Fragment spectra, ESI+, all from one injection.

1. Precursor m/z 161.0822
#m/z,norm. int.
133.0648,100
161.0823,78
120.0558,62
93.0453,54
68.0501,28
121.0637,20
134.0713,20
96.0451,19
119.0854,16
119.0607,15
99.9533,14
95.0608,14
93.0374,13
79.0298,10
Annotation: Ion formula C8H9N4+; adduct and structure open. Retention 0.2 min.
Assigned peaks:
68.0501 C4H6N+ loss of C4H3N3
79.0298 C4H3N2+ loss of C4H6N2
93.0453 C5H5N2+ loss of C3H4N2
95.0608 C5H7N2+ loss of C3H2N2
119.0607 C7H7N2+ loss of CH2N2
120.0558 C6H6N3+ loss of C2H3N
121.0637 C6H7N3+•
134.0713 C7H8N3+ loss of HCN
161.0823 C8H9N4+ precursor

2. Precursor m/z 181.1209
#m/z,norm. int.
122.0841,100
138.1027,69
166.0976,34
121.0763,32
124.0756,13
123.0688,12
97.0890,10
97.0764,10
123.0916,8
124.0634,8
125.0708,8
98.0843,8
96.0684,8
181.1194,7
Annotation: By mass alone: 166.0976 C8H12N3O+, 138.1027 C7H12N3+, 125.0708 C6H9N2O+, 124.0756 C7H10NO+, 123.0916 C7H11N2+, 121.0763 C7H9N2+. Retention 0.2 min.

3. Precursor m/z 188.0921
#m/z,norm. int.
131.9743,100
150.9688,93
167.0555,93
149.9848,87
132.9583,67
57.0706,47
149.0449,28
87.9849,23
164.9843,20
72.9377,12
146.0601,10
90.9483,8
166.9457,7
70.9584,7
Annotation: Reads as siloxane background ion. Retention 0.3 min.

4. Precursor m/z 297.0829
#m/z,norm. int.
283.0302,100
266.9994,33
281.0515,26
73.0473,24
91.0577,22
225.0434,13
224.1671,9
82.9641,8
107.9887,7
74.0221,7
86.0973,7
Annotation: Reads as iron adduct ion (FeC10H25O4S+). Retention 0.3 min.

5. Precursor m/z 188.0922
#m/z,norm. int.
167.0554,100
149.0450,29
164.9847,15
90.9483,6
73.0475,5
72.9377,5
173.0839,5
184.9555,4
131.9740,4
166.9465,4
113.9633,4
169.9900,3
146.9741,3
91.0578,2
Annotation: Reads as siloxane background ion. Retention 0.8 min.

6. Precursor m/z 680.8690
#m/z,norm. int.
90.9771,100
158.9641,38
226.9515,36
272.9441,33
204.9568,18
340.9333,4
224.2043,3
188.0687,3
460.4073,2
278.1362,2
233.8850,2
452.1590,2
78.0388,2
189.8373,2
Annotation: Reads as inorganic or metal-containing ion. Retention 0.9 min.

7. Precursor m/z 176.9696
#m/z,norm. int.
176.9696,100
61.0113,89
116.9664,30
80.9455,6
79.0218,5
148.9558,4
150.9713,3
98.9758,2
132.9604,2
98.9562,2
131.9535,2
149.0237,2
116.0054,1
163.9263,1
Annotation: Reads as inorganic or metal-containing ion. Retention 1.0 min.

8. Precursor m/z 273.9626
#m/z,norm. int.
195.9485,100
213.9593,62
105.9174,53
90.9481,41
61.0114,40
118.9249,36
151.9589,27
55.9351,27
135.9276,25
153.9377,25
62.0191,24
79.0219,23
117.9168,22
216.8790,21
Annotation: Reads as inorganic or metal-containing ion. Retention 1.0 min.

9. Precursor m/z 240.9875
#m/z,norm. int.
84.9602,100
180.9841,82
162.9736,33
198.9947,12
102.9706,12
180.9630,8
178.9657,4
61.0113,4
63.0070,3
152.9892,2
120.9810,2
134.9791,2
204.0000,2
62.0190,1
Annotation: Ion formula probably C7H7NaO6P+. Another ion of the same compound would help confirm this. Much of the strong signal is not assigned to this ion. Retention 1.0 min.

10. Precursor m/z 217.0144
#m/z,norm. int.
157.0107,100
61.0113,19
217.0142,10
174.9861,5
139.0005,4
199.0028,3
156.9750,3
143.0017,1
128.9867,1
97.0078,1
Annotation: Ion formula probably C6H10NaO5S+. The call may need more than this one scan. Retention 1.0 min.
Assigned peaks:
61.0113 C2H5S+
157.0107 C4H6NaO5+ loss of C2H4S
217.0142 C6H10NaO5S+ precursor

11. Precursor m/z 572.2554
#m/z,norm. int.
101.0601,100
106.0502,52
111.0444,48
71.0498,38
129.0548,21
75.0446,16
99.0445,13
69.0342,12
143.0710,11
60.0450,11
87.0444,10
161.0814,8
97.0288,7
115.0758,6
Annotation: Ranked ion formulas (unconfirmed): C23H42NO15+ (92% of fragment height). If C23H42NO15+: assigned ions: 161.0814 C7H13O4+, 143.0710 C7H11O3+, 129.0548 C6H9O3+, 115.0758 C6H11O2+, 111.0444 C6H7O2+, 101.0601 C5H9O2+, 99.0445 C5H7O2+, 97.0288 C5H5O2+, 87.0444 C4H7O2+, 75.0446 C3H7O2+, 71.0498 C4H7O+, 69.0342 C4H5O+. Retention 1.1 min.

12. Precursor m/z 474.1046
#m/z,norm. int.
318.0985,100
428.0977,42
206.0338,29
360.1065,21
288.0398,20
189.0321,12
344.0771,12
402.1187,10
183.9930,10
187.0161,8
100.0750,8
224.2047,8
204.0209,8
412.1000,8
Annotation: Reads as metal adduct ion. Retention 1.2 min.

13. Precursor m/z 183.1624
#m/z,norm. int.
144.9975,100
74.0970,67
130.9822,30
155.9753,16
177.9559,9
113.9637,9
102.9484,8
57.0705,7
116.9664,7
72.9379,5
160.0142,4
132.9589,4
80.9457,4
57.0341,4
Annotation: By mass alone: 74.0970 C4H12N+. Retention 1.2 min.

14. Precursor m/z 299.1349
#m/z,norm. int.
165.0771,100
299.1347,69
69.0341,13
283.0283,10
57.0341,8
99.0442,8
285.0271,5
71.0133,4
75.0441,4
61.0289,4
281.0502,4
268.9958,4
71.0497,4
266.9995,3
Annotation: Ranked ion formulas (unconfirmed): C12H19N4O5+ (61% of fragment height). The first would be C12H18N4O5 as [M+H]+. If C12H19N4O5+: fragment formulas: 99.0442 C5H7O2+, 75.0441 C3H7O2+, 71.0133 C3H3O2+, 69.0341 C4H5O+, 57.0341 C3H5O+. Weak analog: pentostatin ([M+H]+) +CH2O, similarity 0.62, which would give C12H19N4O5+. Retention 1.3 min.

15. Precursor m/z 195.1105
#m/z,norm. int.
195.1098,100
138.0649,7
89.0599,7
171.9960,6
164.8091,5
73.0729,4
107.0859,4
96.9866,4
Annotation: Ion formula C8H16N2NaO2+; adduct and structure open. Another ion of the same compound would help confirm this. Retention 1.4 min.

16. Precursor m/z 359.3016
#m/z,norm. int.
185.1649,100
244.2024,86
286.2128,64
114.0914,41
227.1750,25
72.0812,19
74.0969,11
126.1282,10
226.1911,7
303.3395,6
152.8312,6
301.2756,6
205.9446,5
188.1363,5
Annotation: Ranked ion formulas (unconfirmed): C18H39N4O3+ (67% of fragment height). The first would be C18H38N4O3 as [M+H]+. If C18H39N4O3+: main product ions: 286.2128 C14H28N3O3+, 244.2024 C12H26N3O2+, 227.1750 C12H23N2O2+, 226.1911 C12H24N3O+, 185.1649 C10H21N2O+, 126.1282 C8H16N+, 114.0914 C6H12NO+, 74.0969 C4H12N+, 72.0812 C4H10N+. Retention 1.4 min.

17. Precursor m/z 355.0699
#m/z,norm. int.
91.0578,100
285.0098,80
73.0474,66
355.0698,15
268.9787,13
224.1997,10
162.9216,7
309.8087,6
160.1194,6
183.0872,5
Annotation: Reads as siloxane background ion. Retention 1.6 min.

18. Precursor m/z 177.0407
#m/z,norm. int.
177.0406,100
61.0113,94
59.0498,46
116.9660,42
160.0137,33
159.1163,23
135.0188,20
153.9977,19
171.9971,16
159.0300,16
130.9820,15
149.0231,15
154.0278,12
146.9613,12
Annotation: Ion formula probably C7H5N4O2+. Another ion of the same compound would help confirm this. Retention 1.6 min.

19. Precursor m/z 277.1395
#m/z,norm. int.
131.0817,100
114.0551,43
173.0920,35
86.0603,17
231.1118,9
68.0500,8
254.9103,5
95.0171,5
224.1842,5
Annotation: Losses from the precursor: C6H10O4 to 131.0817. Ranked ion formulas (unconfirmed): C11H21N2O6+ (75% of fragment height). The first would be C11H20N2O6 as [M+H]+. If C11H21N2O6+: peaks explained: 173.0920 C7H13N2O3+, 131.0817 C5H11N2O2+, 114.0551 C5H8NO2+, 86.0603 C4H8NO+, 68.0500 C4H6N+. Retention 1.6 min.

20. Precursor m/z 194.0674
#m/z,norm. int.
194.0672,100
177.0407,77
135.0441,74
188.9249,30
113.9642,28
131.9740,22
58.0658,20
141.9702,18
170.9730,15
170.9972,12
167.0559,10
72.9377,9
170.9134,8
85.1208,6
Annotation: [M+H]+ of C7H7N5O2; best candidate, uncertain: 6-(hydroxymethyl)-2-imino-1H-pteridin-4-ol, N=c1nc(O)c2nc(CO)cnc2[nH]1. Retention 1.6 min.

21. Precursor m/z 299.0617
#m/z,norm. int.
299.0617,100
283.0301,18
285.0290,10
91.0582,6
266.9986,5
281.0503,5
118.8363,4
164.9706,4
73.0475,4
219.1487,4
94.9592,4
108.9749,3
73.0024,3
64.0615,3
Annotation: Reads as metal adduct ion. Retention 1.7 min.

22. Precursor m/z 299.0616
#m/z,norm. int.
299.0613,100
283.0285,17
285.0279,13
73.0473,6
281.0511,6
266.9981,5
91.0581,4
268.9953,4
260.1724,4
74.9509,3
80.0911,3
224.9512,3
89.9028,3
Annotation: Reads as metal adduct ion. Retention 2.3 min.

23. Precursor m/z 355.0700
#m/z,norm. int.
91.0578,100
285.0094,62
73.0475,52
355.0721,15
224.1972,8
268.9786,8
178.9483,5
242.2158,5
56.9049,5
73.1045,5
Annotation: Reads as siloxane background ion. Retention 2.5 min.

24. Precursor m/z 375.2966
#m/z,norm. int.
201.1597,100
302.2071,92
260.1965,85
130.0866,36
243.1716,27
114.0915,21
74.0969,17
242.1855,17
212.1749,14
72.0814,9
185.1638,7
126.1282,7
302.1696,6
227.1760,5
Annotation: By mass alone: 130.0866 C6H12NO2+, 126.1282 C8H16N+, 114.0915 C6H12NO+, 74.0969 C4H12N+, 72.0814 C4H10N+. Retention 2.6 min.

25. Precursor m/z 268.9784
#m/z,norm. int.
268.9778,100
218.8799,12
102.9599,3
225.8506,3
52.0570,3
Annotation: Reads as inorganic or metal-containing ion. Retention 2.7 min.

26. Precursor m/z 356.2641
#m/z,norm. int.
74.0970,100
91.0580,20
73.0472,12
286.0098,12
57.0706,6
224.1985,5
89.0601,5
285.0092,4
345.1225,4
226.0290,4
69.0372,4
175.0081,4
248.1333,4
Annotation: By mass alone: 89.0601 C4H9O2+, 74.0970 C4H12N+. Retention 2.9 min.

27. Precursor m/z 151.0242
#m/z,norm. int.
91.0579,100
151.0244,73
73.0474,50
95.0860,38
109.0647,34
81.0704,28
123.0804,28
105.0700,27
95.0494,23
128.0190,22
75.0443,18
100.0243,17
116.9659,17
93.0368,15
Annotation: By mass alone: 75.0443 C3H7O2+. Retention 3.1 min.

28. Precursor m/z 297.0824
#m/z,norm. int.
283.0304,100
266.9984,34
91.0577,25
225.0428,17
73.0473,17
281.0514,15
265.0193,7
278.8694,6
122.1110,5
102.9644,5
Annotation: Reads as iron adduct ion (FeC10H25O4S+). Retention 3.2 min.

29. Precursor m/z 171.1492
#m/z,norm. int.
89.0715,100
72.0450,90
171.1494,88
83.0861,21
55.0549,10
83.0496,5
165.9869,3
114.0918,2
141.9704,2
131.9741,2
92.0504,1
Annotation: C9H19N2O+; most likely C9H18N2O as [M+H]+. No structure assigned. Retention 3.2 min.
Possible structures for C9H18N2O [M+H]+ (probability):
3-Cyclohexyl-1,1-dimethylurea, CN(C)C(=O)NC1CCCCC1 (0.28)
none of these (0.72)
Assigned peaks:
55.0549 C4H7+
72.0450 C3H6NO+ loss of C6H13N
83.0496 C5H7O+ loss of C4H12N2
83.0861 C6H11+ loss of C3H8N2O
89.0715 C3H9N2O+ loss of C6H10
171.1494 C9H19N2O+ precursor

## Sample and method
Organism: Nodularia sphaerocarpa PCC 7804
Acquired on: Q Exactive HF
Preparation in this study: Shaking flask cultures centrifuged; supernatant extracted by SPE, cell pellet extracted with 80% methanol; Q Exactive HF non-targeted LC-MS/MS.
This injection: material: culture supernatant; setting: shaking flask culture; extract: solid phase extraction
Data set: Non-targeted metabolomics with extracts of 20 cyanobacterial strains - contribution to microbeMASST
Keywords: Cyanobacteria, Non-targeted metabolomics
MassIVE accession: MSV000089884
